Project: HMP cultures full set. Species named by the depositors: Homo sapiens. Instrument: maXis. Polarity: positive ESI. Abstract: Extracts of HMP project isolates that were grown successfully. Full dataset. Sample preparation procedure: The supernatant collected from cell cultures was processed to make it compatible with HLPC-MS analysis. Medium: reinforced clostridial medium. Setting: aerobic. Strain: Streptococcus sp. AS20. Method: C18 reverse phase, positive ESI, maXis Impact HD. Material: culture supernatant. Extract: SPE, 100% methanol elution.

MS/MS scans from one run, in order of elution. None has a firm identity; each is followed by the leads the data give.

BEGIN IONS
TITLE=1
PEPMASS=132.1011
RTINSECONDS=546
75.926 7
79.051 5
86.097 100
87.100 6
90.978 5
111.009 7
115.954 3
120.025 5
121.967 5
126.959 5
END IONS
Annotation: Likely formula C6H13NO2 ([M+H]+, ion C6H14NO2+). Class: Carboxylic acids and derivatives. This scan alone may not settle the call. (p = 0.92).
Peak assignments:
- 86.097 C5H12N+ (CH2O2 lost)
Chance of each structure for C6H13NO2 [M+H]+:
- Leucine, CC(C)CC(N)C(=O)O, p=12%
- Isoleucine, CCC(C)C(N)C(=O)O, p=6%
- Norleucine, CCCCC(N)C(=O)O, p=4%
- none of these, p=78%

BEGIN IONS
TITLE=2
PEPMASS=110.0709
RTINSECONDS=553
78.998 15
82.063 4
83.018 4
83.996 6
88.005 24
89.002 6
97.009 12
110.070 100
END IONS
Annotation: Likely formula C5H7N3 ([M+H]+, ion C5H8N3+).

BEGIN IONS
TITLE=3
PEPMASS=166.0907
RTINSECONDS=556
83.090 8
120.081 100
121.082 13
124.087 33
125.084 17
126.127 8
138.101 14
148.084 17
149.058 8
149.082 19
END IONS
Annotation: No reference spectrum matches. Formula: undetermined.

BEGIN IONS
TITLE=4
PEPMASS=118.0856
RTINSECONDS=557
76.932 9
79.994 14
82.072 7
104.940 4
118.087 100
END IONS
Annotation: Best ion formula, uncertain: C5H12NO2+.

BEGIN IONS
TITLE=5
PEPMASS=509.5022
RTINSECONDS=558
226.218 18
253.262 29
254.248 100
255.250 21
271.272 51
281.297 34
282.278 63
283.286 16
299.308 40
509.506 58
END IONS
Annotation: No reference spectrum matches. Tentative formulas, best first: C32H65N2O2+ (score 0.32, explains 46%).

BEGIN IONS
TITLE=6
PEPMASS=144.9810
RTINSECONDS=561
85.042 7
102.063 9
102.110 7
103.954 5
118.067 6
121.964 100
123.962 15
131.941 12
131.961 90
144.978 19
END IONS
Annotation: Likely inorganic or metal-containing ion. (p = 0.80)

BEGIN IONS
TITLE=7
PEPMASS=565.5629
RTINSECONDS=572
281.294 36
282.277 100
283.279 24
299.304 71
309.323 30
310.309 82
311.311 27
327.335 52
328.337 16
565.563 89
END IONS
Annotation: Likely N-[2-(hexadecanoylamino)ethyl]octadecanamide, CCCCCCCCCCCCCCCCCC(=O)NCCNC(=O)CCCCCCCCCCCCCCC or a close isomer (C36H72N2O2, [M+H]+). Class: Fatty Acyls. (p = 0.73).
Peak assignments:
- 281.294 C18H37N2+
- 282.277 C18H36NO+
- 299.304 C18H39N2O+
- 309.323 C20H41N2+
- 310.309 C20H40NO+
- 327.335 C20H43N2O+
- 565.563 C36H73N2O2+ (precursor)
Chance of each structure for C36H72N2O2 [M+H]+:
- N-[2-(hexadecanoylamino)ethyl]octadecanamide, CCCCCCCCCCCCCCCCCC(=O)NCCNC(=O)CCCCCCCCCCCCCCC, p=73%
- none of these, p=27%

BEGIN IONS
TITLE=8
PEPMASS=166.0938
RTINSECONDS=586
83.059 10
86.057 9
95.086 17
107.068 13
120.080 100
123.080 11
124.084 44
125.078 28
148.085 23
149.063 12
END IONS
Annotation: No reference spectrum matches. Formula: undetermined.

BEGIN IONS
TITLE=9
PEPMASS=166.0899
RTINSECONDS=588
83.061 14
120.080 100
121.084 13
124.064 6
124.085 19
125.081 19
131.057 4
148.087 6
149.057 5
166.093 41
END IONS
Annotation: Best ion formula, uncertain: C6H16NO2S+. This scan alone may not settle the call. Much of the strong signal is not assigned to this ion.

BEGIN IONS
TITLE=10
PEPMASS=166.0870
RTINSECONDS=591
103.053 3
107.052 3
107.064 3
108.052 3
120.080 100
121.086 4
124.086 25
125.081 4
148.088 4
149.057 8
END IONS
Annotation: [M+H]+ of C9H11NO2, probably Phenylalanine, NC(Cc1ccccc1)C(=O)O. This scan alone may not settle the call. (p = 0.78).
Chance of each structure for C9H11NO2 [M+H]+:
- Phenylalanine, NC(Cc1ccccc1)C(=O)O, p=78%
- none of these, p=22%

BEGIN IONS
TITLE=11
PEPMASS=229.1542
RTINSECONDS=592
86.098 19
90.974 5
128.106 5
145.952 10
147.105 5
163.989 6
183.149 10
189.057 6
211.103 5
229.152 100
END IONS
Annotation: Best ion formula, uncertain: C11H21N2O3+. This ion alone may not settle the call.

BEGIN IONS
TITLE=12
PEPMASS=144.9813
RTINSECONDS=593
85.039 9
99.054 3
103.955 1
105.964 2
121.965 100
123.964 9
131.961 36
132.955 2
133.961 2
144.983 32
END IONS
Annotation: Likely inorganic or metal-containing ion. (p = 0.80)

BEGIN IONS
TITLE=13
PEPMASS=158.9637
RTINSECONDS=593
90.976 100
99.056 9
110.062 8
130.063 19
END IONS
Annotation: Likely salt cluster ion: C2H2O4Na3+. This scan alone may not settle the call. (p = 0.93)

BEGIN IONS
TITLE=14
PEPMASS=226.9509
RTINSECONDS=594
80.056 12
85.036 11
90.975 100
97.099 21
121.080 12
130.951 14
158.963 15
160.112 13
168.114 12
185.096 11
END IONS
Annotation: Best ion formula, uncertain: C5H7O4S3+. This scan alone may not settle the call. Much of the strong signal is not assigned to this ion.

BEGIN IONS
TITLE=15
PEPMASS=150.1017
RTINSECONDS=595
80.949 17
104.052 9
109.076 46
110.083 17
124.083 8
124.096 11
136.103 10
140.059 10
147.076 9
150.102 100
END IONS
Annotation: Composition C8H12N3+; not identified further. This scan alone may not settle the call.
